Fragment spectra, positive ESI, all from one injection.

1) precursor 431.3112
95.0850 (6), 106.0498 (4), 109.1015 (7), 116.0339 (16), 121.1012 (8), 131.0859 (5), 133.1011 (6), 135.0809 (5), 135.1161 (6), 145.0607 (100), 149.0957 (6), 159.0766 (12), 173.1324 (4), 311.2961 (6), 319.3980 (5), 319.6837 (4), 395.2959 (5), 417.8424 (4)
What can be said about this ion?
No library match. Ranked ion formulas (unconfirmed): C22H43N2O6+, score 0.79. Top candidate: [M+H]+ of C22H42N2O6. Assuming C22H43N2O6+: fragments: 159.0766 C6H11N2O3+, 149.0957 C10H13O+, 145.0607 C5H9N2O3+, 135.1161 C10H15+, 135.0809 C9H11O+, 133.1011 C10H13+, 131.0859 C10H11+, 121.1012 C9H13+, 116.0339 C4H6NO3+, 109.1015 C8H13+, 95.0850 C7H11+. Elutes at 18.6 min.

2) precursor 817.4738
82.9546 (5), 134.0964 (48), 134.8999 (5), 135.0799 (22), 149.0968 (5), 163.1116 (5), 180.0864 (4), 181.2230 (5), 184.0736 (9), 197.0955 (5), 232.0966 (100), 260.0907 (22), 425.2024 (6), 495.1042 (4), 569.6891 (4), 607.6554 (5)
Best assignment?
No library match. No formula scored well. By mass alone: 135.0799 C9H11O+, 134.0964 C9H12N+. Elutes at 19.3 min.

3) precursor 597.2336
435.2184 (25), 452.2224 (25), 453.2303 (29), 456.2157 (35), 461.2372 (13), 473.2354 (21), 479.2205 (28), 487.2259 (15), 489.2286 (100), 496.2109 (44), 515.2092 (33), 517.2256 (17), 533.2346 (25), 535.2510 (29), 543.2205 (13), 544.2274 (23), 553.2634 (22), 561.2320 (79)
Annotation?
Ion formula probably C32H37O11+. This scan alone may not settle the call. Elutes at 19.6 min.

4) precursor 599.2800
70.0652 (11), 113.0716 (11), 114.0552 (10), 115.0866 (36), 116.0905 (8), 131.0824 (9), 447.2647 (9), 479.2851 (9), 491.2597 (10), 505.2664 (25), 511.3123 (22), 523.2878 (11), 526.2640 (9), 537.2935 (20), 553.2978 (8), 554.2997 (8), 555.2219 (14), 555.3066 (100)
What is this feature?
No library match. No formula scored well. By mass alone: 115.0866 C5H11N2O+, 114.0552 C5H8NO2+, 70.0652 C4H8N+. Elutes at 20.1 min.

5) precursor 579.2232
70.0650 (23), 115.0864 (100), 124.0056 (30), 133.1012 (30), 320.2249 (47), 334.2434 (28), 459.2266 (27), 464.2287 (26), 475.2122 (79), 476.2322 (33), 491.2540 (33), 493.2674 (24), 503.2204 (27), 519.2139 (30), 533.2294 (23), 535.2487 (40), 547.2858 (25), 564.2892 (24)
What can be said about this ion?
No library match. No formula scored well. By mass alone: 133.1012 C10H13+, 115.0864 C5H11N2O+, 70.0650 C4H8N+. Possible markers: 70.0650 (proline immonium). Elutes at 20.2 min.

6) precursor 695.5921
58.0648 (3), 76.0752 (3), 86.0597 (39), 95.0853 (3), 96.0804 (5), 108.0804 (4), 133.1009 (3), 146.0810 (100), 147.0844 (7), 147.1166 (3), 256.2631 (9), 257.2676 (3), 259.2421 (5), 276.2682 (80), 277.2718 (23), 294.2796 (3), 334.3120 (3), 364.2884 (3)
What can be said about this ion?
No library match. Ranked ion formulas (unconfirmed): C41H79N2O6+, score 0.38. By mass alone: 146.0810 C6H12NO3+, 96.0804 C6H10N+, 86.0597 C4H8NO+. Elutes at 20.5 min.

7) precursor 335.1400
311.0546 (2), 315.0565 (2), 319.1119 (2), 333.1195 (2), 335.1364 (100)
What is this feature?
The ion is C18H24O4P+. This scan alone may not settle the call. Elutes at 20.7 min.

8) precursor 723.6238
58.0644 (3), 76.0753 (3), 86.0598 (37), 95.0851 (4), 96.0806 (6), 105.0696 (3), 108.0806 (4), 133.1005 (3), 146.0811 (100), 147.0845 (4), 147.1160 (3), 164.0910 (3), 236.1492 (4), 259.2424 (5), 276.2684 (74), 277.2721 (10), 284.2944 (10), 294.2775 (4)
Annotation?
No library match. Ranked ion formulas (unconfirmed): C43H83N2O6+, score 0.50. By mass alone: 146.0811 C6H12NO3+, 96.0806 C6H10N+, 86.0598 C4H8NO+. Elutes at 21.0 min.

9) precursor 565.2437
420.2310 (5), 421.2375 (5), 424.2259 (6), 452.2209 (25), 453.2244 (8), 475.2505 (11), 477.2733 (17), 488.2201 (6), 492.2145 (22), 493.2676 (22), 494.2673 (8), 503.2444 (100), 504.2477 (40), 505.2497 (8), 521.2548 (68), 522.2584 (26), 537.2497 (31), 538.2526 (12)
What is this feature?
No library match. No formula scored well. Precursor loses CO to 537.2497, CO2 to 521.2548. Elutes at 21.5 min.

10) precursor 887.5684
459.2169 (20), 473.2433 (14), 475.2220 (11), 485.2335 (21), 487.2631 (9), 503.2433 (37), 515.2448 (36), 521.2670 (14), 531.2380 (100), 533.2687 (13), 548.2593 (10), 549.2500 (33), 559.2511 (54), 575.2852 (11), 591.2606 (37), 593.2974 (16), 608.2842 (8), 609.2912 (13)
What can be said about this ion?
Likely formula C55H74N4O6 ([M+H]+, ion C55H75N4O6+). Class: Tetrapyrroles and derivatives. Elutes at 22.0 min.
Possible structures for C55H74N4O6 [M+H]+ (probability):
  Bacteriochlorophyll B, CC=C1c2cc3[nH]c4c(c3C)C(=O)C(C(=O)OC)c4c3nc(cc4[nH]c(cc(n2)C1C)c(C(C)=O)c4C)C(C)C3CCC(=O)OCC=C(C)CCCC(C)CCCC(C)CCCC(C)C (21%)
  C=Cc1c(=CO)c2cc3nc(c4c5nc(cc6[nH]c(cc1[nH]2)c(C)c6CC)=C(C)C5=C(O)C4C(=O)OC)C(CCC(=O)OCC=C(C)CCCC(C)CCCC(C)CCCC(C)C)C3C (3%)
  something else (76%)
Assigned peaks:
  591.2606 = C35H35N4O5+
  575.2852 = C32H39N4O6+
  549.2500 = C33H33N4O4+
  533.2687 = C36H37O4+
  531.2380 = C33H31N4O3+
  515.2448 = C33H31N4O2+
  487.2631 = C35H35O2+
  475.2220 = C28H31N2O5+
  473.2433 = C29H33N2O4+

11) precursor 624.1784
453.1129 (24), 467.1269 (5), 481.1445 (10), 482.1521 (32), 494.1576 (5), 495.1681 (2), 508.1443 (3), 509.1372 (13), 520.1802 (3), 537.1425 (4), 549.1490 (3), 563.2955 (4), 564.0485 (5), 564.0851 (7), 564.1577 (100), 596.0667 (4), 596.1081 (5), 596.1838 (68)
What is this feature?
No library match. No formula scored well. Precursor loses CO to 596.1838, C2H4O2 to 564.1577. Elutes at 22.1 min.

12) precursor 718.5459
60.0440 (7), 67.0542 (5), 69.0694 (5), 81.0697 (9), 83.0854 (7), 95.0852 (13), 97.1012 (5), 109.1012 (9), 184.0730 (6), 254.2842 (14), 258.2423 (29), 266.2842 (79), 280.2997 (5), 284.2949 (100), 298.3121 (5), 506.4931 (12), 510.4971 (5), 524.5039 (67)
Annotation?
[M+H]+ of C39H75NO10; a weak lead is CCCCCCCCCCCCCCCC(O)C(COC1OC(C(=O)O)C(O)C(O)C1O)NC(=O)C(O)CCCCCCCCCCCCC or something close to it. Elutes at 22.3 min.
Possible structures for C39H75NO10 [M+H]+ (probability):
  CCCCCCCCCCCCCCCC(O)C(COC1OC(C(=O)O)C(O)C(O)C1O)NC(=O)C(O)CCCCCCCCCCCCC (50%)
  something else (50%)
Assigned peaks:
  524.5039 = C33H66NO3+
  506.4931 = C33H64NO2+
  284.2949 = C18H38NO+
  280.2997 = C19H38N+
  266.2842 = C18H36N+
  258.2423 = C15H32NO2+
  254.2842 = C17H36N+
  109.1012 = C8H13+
  97.1012 = C7H13+
  95.0852 = C7H11+
  83.0854 = C6H11+
  81.0697 = C6H9+
  69.0694 = C5H9+
  67.0542 = C5H7+
  60.0440 = C2H6NO+

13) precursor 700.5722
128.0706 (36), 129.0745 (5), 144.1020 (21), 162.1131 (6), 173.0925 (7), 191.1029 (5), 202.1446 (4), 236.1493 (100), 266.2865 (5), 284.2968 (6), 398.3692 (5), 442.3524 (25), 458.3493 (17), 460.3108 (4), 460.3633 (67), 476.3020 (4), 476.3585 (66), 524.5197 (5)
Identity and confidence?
Ion formula probably C40H78NO8+. Elutes at 22.3 min.
Assigned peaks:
  524.5197 = C37H66N+
  476.3585 = C25H50NO7+
  460.3633 = C25H50NO6+
  442.3524 = C25H48NO5+
  236.1493 = C10H22NO5+
  202.1446 = C10H20NO3+
  162.1131 = C7H16NO3+
  144.1020 = C7H14NO2+
  128.0706 = C6H10NO2+

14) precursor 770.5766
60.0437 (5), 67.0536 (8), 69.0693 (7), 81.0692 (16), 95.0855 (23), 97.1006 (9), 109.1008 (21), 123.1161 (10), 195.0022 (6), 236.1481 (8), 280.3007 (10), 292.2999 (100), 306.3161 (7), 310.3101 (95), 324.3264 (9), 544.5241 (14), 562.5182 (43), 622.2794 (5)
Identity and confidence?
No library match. No formula scored well. By mass alone: 109.1008 C8H13+, 97.1006 C7H13+, 95.0855 C7H11+, 81.0692 C6H9+, 69.0693 C5H9+, 67.0536 C5H7+. Elutes at 22.5 min.

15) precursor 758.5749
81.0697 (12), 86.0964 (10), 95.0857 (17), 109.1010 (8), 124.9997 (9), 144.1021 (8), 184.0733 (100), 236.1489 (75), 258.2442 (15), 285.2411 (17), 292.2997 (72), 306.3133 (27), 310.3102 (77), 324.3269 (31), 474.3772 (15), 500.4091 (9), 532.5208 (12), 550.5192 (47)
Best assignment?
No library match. No formula scored well. By mass alone: 144.1021 C7H14NO2+, 109.1010 C8H13+, 95.0857 C7H11+, 86.0964 C5H12N+, 81.0697 C6H9+. Elutes at 22.6 min.

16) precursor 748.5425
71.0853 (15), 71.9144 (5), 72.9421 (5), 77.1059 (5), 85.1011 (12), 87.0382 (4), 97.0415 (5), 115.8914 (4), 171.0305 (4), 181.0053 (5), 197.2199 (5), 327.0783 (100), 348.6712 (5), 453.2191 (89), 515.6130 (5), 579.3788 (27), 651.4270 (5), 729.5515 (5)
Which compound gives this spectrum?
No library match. Ranked ion formulas (unconfirmed): C47H75NO4P+, score 0.15. By mass alone: 85.1011 C6H13+, 71.0853 C5H11+. Elutes at 23.4 min.

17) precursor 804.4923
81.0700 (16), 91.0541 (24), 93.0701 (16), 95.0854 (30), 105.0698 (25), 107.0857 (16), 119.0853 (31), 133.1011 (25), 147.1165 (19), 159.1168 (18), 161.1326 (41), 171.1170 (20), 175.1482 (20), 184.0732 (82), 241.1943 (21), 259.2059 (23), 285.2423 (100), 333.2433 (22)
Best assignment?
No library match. No formula scored well. By mass alone: 171.1170 C13H15+, 161.1326 C12H17+, 159.1168 C12H15+, 147.1165 C11H15+, 133.1011 C10H13+, 119.0853 C9H11+, 107.0857 C8H11+, 105.0698 C8H9+, 95.0854 C7H11+, 93.0701 C7H9+, 91.0541 C7H7+, 81.0700 C6H9+. Possible markers: 91.0541 (benzyl or tropylium). Elutes at 23.5 min.

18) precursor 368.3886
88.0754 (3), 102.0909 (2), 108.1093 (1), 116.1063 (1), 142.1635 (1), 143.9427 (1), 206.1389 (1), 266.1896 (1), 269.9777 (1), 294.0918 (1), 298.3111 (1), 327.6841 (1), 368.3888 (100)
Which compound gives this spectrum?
Likely amylamine-C19:0, CCCCCCCCCCCCCCCCCCC(=O)NCCCCC or a close isomer (C24H49NO, [M+H]+). Elutes at 24.0 min.
Possible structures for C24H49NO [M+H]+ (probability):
  N-icosylbutanamide, CCCCCCCCCCCCCCCCCCCCNC(=O)CCC (16%)
  amylamine-C19:0, CCCCCCCCCCCCCCCCCCC(=O)NCCCCC (7%)
  4-icosylmorpholine, CCCCCCCCCCCCCCCCCCCCN1CCOCC1 (5%)
  N-dodecyldodecanamide, CCCCCCCCCCCCNC(=O)CCCCCCCCCCC (4%)
  something else (68%)
Assigned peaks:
  368.3888 = precursor
  298.3111 = C19H40NO+
  116.1063 = C6H14NO+
  102.0909 = C5H12NO+
  88.0754 = C4H10NO+

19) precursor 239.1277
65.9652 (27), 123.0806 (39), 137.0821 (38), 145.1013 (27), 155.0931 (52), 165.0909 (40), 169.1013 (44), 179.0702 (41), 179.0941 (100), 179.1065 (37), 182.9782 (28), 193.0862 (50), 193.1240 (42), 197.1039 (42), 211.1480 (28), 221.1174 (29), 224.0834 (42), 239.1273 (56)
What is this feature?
Ion formula probably C13H19O4+. Elutes at 27.0 min.

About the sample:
Source given for the study: environmental samples
MS platform: Q Exactive
Preparation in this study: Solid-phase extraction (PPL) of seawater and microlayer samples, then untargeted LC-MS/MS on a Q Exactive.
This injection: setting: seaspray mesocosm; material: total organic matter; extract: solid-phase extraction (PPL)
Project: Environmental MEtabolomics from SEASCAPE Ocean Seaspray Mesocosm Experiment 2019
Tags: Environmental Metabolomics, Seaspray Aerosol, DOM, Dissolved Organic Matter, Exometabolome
